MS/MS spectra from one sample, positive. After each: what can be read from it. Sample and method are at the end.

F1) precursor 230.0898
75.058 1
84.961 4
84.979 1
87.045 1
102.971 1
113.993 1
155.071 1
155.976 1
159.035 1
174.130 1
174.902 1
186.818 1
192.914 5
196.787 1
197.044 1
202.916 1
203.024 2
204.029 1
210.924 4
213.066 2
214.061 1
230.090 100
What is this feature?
The ion is C10H13N3NaO2+. Another ion of the same compound would help confirm this. Observed at 1.4 min.

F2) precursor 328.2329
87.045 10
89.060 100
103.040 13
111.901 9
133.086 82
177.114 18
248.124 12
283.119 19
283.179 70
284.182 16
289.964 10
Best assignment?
[M+NH4]+ of C14H30O7; best candidate, uncertain: CCOCCOCCOCCOCCOCCOCCO. Likely class: Organooxygen compounds. (p = 0.60). Observed at 1.5 min.
Peaks:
- 87.045 C4H7O2+
- 89.060 C4H9O2+
- 103.040 C4H7O3+
- 177.114 C8H17O4+
- 283.179 C12H27O7+ (C2H7N lost)
Possible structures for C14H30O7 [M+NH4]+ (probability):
- 0.60 CCOCCOCCOCCOCCOCCOCCO
- 0.40 not listed

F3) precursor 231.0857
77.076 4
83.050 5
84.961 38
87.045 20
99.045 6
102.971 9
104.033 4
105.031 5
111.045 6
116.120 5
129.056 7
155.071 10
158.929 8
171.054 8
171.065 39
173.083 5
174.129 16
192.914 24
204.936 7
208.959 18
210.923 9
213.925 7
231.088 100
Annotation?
Losses from the precursor: C2H4O2 to 171.065, C5H8O4 to 99.045. Small ions: 87.045 C4H7O2+. Observed at 1.5 min.

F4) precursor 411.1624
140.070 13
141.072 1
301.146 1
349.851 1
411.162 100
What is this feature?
The ion is C18H28NaO9+. Another ion of the same compound would help confirm this. Observed at 1.6 min.

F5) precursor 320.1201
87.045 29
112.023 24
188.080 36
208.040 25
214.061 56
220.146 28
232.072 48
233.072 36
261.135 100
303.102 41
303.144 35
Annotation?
Losses from the precursor: C5H8O4 to 188.080. Small ions: 87.045 C4H7O2+. Observed at 1.6 min.

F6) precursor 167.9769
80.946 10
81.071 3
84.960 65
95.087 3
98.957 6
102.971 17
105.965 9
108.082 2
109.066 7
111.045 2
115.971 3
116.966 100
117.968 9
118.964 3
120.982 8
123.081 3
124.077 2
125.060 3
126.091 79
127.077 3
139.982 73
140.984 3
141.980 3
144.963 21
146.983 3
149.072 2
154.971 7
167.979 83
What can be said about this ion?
Reads as inorganic or metal-containing ion. (p = 0.80). Observed at 1.3 min.

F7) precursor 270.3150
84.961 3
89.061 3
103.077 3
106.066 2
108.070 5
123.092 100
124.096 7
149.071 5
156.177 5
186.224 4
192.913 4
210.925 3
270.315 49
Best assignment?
Ion formula probably C18H40N+. This scan alone may not settle the call. Some main peaks are unassigned, so the spectrum may be mixed. Observed at 1.5 min.

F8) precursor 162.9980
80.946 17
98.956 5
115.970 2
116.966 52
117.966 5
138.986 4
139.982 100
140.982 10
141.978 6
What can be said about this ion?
Reads as inorganic or metal-containing ion. (p = 0.80). Observed at 1.3 min.

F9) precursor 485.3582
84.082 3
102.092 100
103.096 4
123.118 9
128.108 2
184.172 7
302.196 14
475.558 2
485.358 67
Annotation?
Likely CC1(C)CC(OC(=O)CCC(=O)OC2CC(C)(C)N(CCO)C(C)(C)C2)CC(C)(C)N1CCO (C26H48N2O6, [M+H]+). Likely class: Piperidines. (p = 0.72). Observed at 1.5 min.
Peaks:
- 102.092 C5H12NO+
- 123.118 C9H15+
- 184.172 C11H22NO+
- 302.196 C15H28NO5+
- 485.358 C26H49N2O6+ precursor
Possible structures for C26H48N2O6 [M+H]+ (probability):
- 0.72 CC1(C)CC(OC(=O)CCC(=O)OC2CC(C)(C)N(CCO)C(C)(C)C2)CC(C)(C)N1CCO
- 0.04 CCON1C(C)(C)CC(OC(=O)CCC(=O)OC2CC(C)(C)N(OCC)C(C)(C)C2)CC1(C)C
- 0.24 not listed

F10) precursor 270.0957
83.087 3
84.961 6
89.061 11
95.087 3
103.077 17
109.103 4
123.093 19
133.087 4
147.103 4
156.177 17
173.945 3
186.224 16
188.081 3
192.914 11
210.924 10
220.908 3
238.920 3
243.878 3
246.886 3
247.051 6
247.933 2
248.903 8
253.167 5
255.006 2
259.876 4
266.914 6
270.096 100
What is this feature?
Small ions: 123.093 C7H11N2+, 109.103 C8H13+, 95.087 C7H11+, 89.061 C4H9O2+, 83.087 C6H11+. Possible markers: 89.061 (polyethylene glycol unit). Observed at 1.4 min.

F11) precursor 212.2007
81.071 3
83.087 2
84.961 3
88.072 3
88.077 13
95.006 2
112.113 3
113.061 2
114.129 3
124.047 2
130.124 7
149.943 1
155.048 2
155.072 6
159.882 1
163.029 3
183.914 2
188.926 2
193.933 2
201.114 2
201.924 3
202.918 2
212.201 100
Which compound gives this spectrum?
C13H26NO+; most likely C13H25NO as [M+H]+. No structure assigned. Observed at 1.5 min.

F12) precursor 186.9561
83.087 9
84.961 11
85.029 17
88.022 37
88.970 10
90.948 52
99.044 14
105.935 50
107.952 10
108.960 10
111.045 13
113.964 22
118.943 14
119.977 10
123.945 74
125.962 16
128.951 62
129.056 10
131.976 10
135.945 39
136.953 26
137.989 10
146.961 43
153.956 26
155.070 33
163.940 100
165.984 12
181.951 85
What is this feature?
Reads as inorganic or metal-containing ion. (p = 0.80). Observed at 1.5 min.

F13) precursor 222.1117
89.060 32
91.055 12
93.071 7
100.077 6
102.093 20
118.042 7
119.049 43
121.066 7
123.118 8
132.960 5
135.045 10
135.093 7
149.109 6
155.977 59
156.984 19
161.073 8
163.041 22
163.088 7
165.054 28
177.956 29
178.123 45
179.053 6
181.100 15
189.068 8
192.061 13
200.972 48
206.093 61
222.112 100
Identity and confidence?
The ion is C12H16NO3+. This scan alone may not settle the call. (p = 0.94). Observed at 1.5 min.
Peaks:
- 91.055 C7H7+
- 93.071 C7H9+
- 100.077 C5H10NO+
- 102.093 C5H12NO+
- 119.049 C8H7O+
- 121.066 C8H9O+
- 123.118 C9H15+ (C3HNO3 lost)
- 135.045 C8H7O2+ (C4H9NO lost)
- 163.041 C9H7O3+ (C3H9N lost)
- 165.054 C9H9O3+ (C3H7N lost)
- 178.123 C11H16NO+ (CO2 lost)
- 222.112 C12H16NO3+ precursor

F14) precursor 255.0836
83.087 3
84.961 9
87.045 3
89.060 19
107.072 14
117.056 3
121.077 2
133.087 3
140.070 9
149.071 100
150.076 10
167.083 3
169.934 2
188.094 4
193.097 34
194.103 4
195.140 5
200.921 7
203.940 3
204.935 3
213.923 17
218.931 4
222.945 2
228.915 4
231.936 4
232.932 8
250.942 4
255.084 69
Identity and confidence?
Ion formula probably C10H16NaO6+. Another ion of the same compound would help confirm this. Some main peaks are unassigned, so the spectrum may be mixed. Observed at 1.4 min.

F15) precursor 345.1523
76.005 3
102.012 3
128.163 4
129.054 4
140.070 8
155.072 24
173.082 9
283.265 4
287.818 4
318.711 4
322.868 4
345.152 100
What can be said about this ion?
Ion formula probably C16H25O8+. The call may need more than this one scan. (p = 0.55). Observed at 1.4 min.
Peaks:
- 129.054 C6H9O3+
- 345.152 C16H25O8+ precursor

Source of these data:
Organism: Homo sapiens
MS platform: Q Exactive
Preparation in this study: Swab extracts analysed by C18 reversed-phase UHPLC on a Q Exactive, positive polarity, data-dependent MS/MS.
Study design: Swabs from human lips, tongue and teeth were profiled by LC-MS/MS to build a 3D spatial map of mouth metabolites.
Method: C18 RP-UHPLC, Q Exactive, positive mode
Material: mouth swab
Dataset: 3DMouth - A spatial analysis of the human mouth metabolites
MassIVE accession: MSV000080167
